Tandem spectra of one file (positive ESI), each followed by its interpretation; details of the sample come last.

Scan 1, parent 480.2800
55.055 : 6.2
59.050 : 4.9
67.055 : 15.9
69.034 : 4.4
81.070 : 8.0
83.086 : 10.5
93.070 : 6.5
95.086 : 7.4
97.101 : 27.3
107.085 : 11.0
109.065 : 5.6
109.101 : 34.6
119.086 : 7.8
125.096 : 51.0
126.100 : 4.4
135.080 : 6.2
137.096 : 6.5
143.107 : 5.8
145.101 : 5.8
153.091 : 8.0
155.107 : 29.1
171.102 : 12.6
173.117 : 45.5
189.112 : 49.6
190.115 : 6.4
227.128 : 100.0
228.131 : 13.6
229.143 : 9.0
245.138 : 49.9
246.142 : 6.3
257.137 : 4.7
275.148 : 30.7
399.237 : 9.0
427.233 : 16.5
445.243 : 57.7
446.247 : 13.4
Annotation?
Ion formula probably C22H42NO10+. Eluted at 2.9 min.
Peaks:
- 445.243 C22H37O9+ loss of H2O + NH3
- 427.233 C22H35O8+ loss of 2 H2O + NH3
- 399.237 C21H35O7+ loss of CH7NO3
- 275.148 C13H23O6+
- 245.138 C12H21O5+
- 229.143 C12H21O4+
- 227.128 C12H19O4+
- 189.112 C9H17O4+
- 173.117 C9H17O3+
- 171.102 C9H15O3+
- 155.107 C9H15O2+
- 153.091 C9H13O2+
- 145.101 C11H13+
- 143.107 C8H15O2+
- 137.096 C9H13O+
- 135.080 C9H11O+
- 125.096 C8H13O+
- 119.086 C9H11+
- 109.101 C8H13+
- 109.065 C7H9O+
- 107.085 C8H11+
- 97.101 C7H13+
- 95.086 C7H11+
- 93.070 C7H9+
- 83.086 C6H11+
- 81.070 C6H9+
- 69.034 C4H5O+
- 67.055 C5H7+
- 59.050 C3H7O+
- 55.055 C4H7+

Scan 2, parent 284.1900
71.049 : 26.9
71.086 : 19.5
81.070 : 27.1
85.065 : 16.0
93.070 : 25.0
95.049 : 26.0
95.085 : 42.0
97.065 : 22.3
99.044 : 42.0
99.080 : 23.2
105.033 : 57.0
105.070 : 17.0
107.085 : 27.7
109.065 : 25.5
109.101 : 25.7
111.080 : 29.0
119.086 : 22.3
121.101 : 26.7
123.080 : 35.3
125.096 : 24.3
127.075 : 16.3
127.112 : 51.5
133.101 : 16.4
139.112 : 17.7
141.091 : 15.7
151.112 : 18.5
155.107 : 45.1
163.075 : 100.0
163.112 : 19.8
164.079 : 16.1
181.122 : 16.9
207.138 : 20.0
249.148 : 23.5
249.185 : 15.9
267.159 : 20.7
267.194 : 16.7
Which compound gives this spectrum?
Low-mass fragments fit 133.101 C10H13+, 121.101 C9H13+, 119.086 C9H11+, 109.101 C8H13+, 107.085 C8H11+, 105.070 C8H9+, 95.085 C7H11+, 93.070 C7H9+, 81.070 C6H9+, 71.086 C5H11+, 71.049 C4H7O+. Eluted at 2.9 min.

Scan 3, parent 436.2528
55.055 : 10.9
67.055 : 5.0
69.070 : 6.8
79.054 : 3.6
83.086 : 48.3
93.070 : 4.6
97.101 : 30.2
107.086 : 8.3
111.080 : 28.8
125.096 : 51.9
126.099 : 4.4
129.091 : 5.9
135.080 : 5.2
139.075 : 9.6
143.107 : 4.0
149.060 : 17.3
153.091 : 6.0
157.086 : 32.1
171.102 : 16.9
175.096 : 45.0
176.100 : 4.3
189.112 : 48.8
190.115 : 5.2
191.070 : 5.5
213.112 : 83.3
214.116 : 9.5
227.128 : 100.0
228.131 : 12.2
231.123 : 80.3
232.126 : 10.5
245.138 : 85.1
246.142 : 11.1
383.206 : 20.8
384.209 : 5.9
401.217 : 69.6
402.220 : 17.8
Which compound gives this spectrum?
Ion formula probably C20H38NO9+. Eluted at 2.9 min.
Peaks:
- 401.217 C20H33O8+ loss of H2O + NH3
- 383.206 C20H31O7+ loss of 2 H2O + NH3
- 245.138 C12H21O5+ loss of C8H17NO4
- 231.123 C11H19O5+
- 227.128 C12H19O4+
- 213.112 C11H17O4+
- 191.070 C11H11O3+
- 189.112 C9H17O4+
- 175.096 C8H15O4+
- 171.102 C9H15O3+
- 157.086 C8H13O3+
- 153.091 C9H13O2+
- 149.060 C9H9O2+
- 139.075 C8H11O2+
- 135.080 C9H11O+
- 129.091 C7H13O2+
- 125.096 C8H13O+
- 111.080 C7H11O+
- 107.086 C8H11+
- 97.101 C7H13+
- 93.070 C7H9+
- 83.086 C6H11+
- 69.070 C5H9+
- 67.055 C5H7+
- 55.055 C4H7+

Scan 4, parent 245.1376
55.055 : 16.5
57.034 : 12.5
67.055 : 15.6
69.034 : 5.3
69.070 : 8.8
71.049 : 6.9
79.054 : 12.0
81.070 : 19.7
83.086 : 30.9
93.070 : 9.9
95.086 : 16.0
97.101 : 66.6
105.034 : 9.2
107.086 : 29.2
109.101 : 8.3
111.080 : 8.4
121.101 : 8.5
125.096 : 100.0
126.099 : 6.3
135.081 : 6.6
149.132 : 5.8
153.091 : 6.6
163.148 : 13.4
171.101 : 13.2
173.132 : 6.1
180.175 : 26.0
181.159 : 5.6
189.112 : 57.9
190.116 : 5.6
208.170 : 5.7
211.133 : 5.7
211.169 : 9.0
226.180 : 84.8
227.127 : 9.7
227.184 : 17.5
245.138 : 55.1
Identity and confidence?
Ion formula probably C12H21O5+. Eluted at 2.9 min.
Peaks:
- 245.138 C12H21O5+ (precursor)
- 227.127 C12H19O4+ loss of H2O
- 189.112 C9H17O4+ loss of C3H4O
- 171.101 C9H15O3+ loss of C3H6O2
- 153.091 C9H13O2+ loss of C3H8O3
- 149.132 C11H17+ loss of CH4O5
- 135.081 C9H11O+ loss of C3H10O4
- 125.096 C8H13O+ loss of C4H8O4
- 121.101 C9H13+ loss of C3H8O5
- 111.080 C7H11O+ loss of C5H10O4
- 109.101 C8H13+ loss of C4H8O5
- 107.086 C8H11+ loss of C4H10O5
- 105.034 C7H5O+ loss of C5H16O4
- 97.101 C7H13+ loss of C5H8O5
- 95.086 C7H11+ loss of C5H10O5
- 93.070 C7H9+ loss of C5H12O5
- 83.086 C6H11+ loss of C6H10O5
- 81.070 C6H9+ loss of C6H12O5
- 79.054 C6H7+ loss of C6H14O5
- 71.049 C4H7O+ loss of C8H14O4
- 69.070 C5H9+ loss of C7H12O5
- 69.034 C4H5O+ loss of C8H16O4
- 67.055 C5H7+ loss of C7H14O5
- 57.034 C3H5O+ loss of C9H16O4
- 55.055 C4H7+ loss of C8H14O5

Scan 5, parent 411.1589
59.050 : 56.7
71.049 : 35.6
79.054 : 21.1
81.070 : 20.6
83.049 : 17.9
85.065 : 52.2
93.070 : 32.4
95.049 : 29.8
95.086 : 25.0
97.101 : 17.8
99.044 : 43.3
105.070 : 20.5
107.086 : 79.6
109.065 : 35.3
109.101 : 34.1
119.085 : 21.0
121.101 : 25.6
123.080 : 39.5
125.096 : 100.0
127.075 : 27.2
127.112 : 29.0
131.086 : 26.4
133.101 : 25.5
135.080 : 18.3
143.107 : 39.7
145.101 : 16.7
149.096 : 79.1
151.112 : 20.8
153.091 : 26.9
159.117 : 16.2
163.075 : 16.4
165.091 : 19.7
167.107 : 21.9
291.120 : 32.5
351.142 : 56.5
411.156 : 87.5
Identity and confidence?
Candidate ion formulas, none certain: C27H23O4+ (90% of fragment height). Assuming C27H23O4+: fragment formulas: 165.091 C10H13O2+, 163.075 C10H11O2+, 159.117 C12H15+, 153.091 C9H13O2+, 149.096 C10H13O+, 145.101 C11H13+, 135.080 C9H11O+, 133.101 C10H13+, 131.086 C10H11+, 127.075 C7H11O2+, 125.096 C8H13O+, 123.080 C8H11O+, 121.101 C9H13+, 119.085 C9H11+, 109.101 C8H13+, 109.065 C7H9O+, 107.086 C8H11+, 105.070 C8H9+, 99.044 C5H7O2+, 97.101 C7H13+, 95.086 C7H11+, 95.049 C6H7O+, 93.070 C7H9+, 85.065 C5H9O+, 83.049 C5H7O+, 81.070 C6H9+, 79.054 C6H7+, 71.049 C4H7O+, 59.050 C3H7O+. Eluted at 2.9 min.

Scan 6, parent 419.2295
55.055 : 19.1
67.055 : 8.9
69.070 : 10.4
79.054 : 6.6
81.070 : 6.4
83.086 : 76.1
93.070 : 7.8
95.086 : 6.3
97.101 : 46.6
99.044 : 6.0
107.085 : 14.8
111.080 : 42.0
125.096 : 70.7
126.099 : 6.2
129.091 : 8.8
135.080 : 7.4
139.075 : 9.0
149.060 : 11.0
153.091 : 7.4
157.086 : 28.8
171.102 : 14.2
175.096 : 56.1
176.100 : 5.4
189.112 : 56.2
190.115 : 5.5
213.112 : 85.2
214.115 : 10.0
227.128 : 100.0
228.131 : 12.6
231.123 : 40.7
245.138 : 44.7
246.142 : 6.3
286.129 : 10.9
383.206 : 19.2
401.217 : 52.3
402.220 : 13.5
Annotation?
Ion formula probably C20H35O9+. Eluted at 2.9 min.
Peaks:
- 401.217 C20H33O8+ loss of H2O
- 383.206 C20H31O7+ loss of 2 H2O
- 245.138 C12H21O5+ loss of C8H14O4
- 231.123 C11H19O5+ loss of C9H16O4
- 227.128 C12H19O4+ loss of C8H16O5
- 213.112 C11H17O4+
- 189.112 C9H17O4+
- 175.096 C8H15O4+
- 171.102 C9H15O3+
- 157.086 C8H13O3+
- 153.091 C9H13O2+
- 149.060 C9H9O2+
- 139.075 C8H11O2+
- 135.080 C9H11O+
- 129.091 C7H13O2+
- 125.096 C8H13O+
- 111.080 C7H11O+
- 107.085 C8H11+
- 99.044 C5H7O2+
- 97.101 C7H13+
- 95.086 C7H11+
- 93.070 C7H9+
- 83.086 C6H11+
- 81.070 C6H9+
- 79.054 C6H7+
- 69.070 C5H9+
- 67.055 C5H7+
- 55.055 C4H7+

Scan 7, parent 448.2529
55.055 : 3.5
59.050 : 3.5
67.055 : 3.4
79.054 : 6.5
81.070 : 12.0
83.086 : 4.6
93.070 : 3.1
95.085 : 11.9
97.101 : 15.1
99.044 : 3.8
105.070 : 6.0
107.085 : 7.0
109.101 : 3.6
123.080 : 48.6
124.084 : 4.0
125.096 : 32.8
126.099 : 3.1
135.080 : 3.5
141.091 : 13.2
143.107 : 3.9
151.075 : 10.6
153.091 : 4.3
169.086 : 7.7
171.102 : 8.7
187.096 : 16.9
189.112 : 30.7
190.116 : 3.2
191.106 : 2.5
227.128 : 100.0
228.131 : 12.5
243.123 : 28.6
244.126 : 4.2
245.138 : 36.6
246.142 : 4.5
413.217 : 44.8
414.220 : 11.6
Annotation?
Ion formula probably C21H38NO9+. Eluted at 2.9 min.
Peaks:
- 413.217 C21H33O8+ loss of H2O + NH3
- 245.138 C12H21O5+
- 243.123 C12H19O5+
- 227.128 C12H19O4+
- 189.112 C9H17O4+
- 187.096 C9H15O4+
- 171.102 C9H15O3+
- 169.086 C9H13O3+
- 153.091 C9H13O2+
- 151.075 C9H11O2+
- 141.091 C8H13O2+
- 125.096 C8H13O+
- 123.080 C8H11O+
- 107.085 C8H11+
- 105.070 C8H9+
- 97.101 C7H13+
- 95.085 C7H11+
- 83.086 C6H11+
- 81.070 C6H9+
- 79.054 C6H7+

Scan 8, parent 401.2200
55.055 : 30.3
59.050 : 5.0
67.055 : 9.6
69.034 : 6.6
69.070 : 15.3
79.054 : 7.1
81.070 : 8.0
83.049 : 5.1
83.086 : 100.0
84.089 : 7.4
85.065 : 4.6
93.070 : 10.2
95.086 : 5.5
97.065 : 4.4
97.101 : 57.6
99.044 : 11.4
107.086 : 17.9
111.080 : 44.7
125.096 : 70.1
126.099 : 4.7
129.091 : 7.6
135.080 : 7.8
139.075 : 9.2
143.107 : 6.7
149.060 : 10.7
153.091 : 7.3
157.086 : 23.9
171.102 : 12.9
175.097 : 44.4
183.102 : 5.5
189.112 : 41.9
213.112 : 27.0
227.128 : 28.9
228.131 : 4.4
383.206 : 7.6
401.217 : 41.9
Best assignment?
Low-mass fragments fit 107.086 C8H11+, 97.101 C7H13+, 95.086 C7H11+, 93.070 C7H9+, 83.086 C6H11+, 83.049 C5H7O+, 81.070 C6H9+, 79.054 C6H7+, 69.070 C5H9+, 69.034 C4H5O+, 67.055 C5H7+, 55.055 C4H7+. Candidate ion formulas, none certain: C21H29N4O4+ (100% of fragment height). Eluted at 2.9 min.

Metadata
Species: Homo sapiens
MS platform: Q Exactive
Time: day 1
Method: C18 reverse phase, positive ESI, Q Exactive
Extract: ethanol-water (9:1)
Material: arm skin swab
MassIVE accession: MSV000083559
